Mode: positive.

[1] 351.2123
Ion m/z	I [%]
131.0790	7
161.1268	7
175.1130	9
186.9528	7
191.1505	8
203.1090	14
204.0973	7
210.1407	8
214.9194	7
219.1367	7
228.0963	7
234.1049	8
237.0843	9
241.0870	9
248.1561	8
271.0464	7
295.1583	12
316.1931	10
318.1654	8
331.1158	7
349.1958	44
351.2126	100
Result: Ion formula probably C18H32NaO5+. This ion alone may not settle the call. It comes off at 181 s.

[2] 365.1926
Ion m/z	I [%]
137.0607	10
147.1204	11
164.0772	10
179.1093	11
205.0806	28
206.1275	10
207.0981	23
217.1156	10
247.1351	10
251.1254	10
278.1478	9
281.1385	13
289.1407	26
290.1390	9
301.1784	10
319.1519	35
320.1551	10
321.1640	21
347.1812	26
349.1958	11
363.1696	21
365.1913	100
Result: Ion formula probably C18H30NaO6+. A better scan would help confirm this. It comes off at 185 s.
Peak assignments: 365.1913 = C18H30NaO6+ (precursor) | 347.1812 = C18H28NaO5+ | 321.1640 = C16H26NaO5+ | 319.1519 = C16H24NaO5+ | 301.1784 = C17H26NaO3+ | 247.1351 = C15H19O3+ | 207.0981 = C10H16NaO3+ | 137.0607 = C8H9O2+

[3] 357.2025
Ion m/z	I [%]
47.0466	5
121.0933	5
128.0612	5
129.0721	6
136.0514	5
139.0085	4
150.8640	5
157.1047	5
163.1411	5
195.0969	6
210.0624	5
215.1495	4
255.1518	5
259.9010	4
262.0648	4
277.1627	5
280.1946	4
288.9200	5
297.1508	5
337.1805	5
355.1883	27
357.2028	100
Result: Ion formula probably C20H30NaO4+. A better scan would help confirm this. It comes off at 231 s.

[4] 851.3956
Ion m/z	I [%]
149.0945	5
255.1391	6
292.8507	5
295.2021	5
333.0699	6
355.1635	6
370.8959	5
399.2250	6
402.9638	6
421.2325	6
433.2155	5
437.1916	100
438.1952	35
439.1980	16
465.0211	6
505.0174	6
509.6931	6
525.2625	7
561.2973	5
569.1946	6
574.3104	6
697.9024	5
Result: Ion formula probably C48H60NaO12+. A better scan would help confirm this. It comes off at 232 s.
Peak assignments: 255.1391 = C17H19O2+

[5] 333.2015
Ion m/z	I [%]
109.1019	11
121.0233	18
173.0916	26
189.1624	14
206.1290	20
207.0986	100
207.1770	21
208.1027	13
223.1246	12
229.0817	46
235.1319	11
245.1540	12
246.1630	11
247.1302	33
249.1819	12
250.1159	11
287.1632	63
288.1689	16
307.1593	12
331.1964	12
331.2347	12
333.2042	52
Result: Ion formula probably C18H30NaO4+. A better scan would help confirm this. It comes off at 299 s.
Peak assignments: 333.2042 = C18H30NaO4+ (precursor) | 287.1632 = C16H24NaO3+ | 207.0986 = C10H16NaO3+ | 173.0916 = C10H14NaO+ | 109.1019 = C8H13+

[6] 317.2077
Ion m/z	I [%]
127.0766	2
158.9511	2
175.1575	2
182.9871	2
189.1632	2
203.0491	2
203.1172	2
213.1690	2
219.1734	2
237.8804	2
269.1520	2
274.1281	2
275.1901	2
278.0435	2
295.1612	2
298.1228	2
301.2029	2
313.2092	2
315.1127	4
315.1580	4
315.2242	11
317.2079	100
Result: Ion formula C18H30NaO3+; adduct and structure open. This ion alone may not settle the call. It comes off at 344 s.

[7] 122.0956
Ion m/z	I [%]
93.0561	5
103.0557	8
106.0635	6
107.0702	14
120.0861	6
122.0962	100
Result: Ion C8H12N+, likely [M+H]+ of C8H11N; structure open. It comes off at 374 s.

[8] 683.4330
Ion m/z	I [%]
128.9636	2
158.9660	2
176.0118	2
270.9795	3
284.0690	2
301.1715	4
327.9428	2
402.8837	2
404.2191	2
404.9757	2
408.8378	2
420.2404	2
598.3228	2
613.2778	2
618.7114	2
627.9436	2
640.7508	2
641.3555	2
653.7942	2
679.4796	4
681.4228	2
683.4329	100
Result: Ion formula probably C35H64NaO11+. This ion alone may not settle the call. It comes off at 377 s.

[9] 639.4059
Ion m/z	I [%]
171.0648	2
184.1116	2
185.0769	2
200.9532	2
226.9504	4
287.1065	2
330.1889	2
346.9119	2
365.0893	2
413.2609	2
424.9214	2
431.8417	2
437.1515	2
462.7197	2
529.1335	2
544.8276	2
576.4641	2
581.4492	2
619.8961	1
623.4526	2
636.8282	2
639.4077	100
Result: Ion formula probably C33H60NaO10+. This ion alone may not settle the call. It comes off at 378 s.

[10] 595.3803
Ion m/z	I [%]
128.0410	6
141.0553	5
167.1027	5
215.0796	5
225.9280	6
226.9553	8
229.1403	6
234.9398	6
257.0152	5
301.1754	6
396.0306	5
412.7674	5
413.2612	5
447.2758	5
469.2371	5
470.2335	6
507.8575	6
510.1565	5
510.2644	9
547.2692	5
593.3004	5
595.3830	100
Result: Ion formula probably C31H56NaO9+. This ion alone may not settle the call. It comes off at 379 s.

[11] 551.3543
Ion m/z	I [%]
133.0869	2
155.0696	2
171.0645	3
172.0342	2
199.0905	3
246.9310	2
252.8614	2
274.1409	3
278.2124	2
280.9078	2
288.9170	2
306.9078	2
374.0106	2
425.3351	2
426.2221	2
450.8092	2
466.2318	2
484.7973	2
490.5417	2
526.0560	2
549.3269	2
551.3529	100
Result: Ion formula probably C29H52NaO8+. This ion alone may not settle the call. It comes off at 381 s.

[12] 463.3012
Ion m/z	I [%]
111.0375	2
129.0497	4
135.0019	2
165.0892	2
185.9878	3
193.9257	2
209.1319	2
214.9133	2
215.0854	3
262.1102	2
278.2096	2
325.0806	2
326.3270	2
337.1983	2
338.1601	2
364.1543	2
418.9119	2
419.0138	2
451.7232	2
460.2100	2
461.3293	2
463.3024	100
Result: Ion formula probably C25H44NaO6+. This ion alone may not settle the call. It comes off at 386 s.

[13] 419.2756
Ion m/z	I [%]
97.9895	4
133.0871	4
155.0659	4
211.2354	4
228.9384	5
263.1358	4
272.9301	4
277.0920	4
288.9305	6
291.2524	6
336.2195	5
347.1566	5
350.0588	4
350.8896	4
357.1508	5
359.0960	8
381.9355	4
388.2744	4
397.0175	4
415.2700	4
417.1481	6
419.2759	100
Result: Ion formula C23H40NaO5+; adduct and structure open. This ion alone may not settle the call. It comes off at 386 s.

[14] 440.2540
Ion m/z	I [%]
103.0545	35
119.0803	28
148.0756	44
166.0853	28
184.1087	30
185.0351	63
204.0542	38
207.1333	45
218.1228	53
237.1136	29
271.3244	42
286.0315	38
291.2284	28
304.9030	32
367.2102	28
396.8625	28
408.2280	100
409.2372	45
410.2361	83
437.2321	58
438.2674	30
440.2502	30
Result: Ion formula probably C22H40ClNNaO4+. This ion alone may not settle the call. It comes off at 403 s.

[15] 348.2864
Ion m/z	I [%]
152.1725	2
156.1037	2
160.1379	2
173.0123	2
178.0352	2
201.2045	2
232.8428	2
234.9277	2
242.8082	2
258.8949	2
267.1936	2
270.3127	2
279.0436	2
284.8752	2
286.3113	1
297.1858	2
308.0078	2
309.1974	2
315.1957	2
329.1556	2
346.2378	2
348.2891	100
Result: Ion formula probably C20H39NNaO2+. This ion alone may not settle the call. It comes off at 414 s.

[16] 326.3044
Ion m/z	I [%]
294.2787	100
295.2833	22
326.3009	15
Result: Ion C20H40NO2+, likely [M+H]+ of C20H39NO2; structure open. It comes off at 416 s.
Peak assignments: 294.2787 = C19H36NO+

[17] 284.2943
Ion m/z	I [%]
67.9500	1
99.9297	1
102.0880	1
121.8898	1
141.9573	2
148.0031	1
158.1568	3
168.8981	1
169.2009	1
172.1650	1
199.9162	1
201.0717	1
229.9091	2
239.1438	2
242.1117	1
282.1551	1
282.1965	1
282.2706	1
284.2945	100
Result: Ion formula probably C18H38NO+. A better scan would help confirm this. It comes off at 535 s.

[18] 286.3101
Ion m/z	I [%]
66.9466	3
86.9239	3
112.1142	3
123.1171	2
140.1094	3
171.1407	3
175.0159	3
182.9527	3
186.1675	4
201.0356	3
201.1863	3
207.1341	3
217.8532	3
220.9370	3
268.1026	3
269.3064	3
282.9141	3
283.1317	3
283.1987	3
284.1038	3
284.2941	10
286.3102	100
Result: Ion formula probably C18H40NO+. A better scan would help confirm this. It comes off at 538 s.

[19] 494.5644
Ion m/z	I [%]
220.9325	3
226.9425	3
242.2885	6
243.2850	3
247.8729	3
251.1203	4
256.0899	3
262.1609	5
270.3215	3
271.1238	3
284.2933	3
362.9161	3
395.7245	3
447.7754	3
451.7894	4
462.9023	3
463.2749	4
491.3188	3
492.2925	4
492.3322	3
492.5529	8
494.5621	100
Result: Ion formula probably C34H72N+. It comes off at 564 s.

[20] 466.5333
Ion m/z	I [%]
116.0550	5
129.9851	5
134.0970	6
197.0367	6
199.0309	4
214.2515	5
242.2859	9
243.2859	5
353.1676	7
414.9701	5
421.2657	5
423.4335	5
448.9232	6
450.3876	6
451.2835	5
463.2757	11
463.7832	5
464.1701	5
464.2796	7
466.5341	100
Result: Ion formula probably C32H68N+. A better scan would help confirm this. It comes off at 591 s.

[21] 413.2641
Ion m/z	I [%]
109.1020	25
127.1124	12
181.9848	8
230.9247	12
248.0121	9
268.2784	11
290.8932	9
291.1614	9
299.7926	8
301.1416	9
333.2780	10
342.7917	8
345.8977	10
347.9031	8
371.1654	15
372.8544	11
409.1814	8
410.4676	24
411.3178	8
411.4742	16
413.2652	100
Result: Ion formula probably C24H38NaO4+. A better scan would help confirm this. It comes off at 606 s.

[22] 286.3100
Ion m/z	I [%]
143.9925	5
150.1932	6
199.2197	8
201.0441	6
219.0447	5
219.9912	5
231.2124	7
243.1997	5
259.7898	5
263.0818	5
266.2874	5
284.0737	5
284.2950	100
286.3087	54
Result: Ion formula C18H40NO+; adduct and structure open. A better scan would help confirm this. It comes off at 607 s.

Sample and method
Sample origin: Cyanobacteria
Acquired on: maXis
Preparation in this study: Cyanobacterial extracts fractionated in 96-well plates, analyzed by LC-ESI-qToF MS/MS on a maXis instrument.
Method: LC-ESI-qToF MS/MS, maXis
Data set: Cyanobacteria
MassIVE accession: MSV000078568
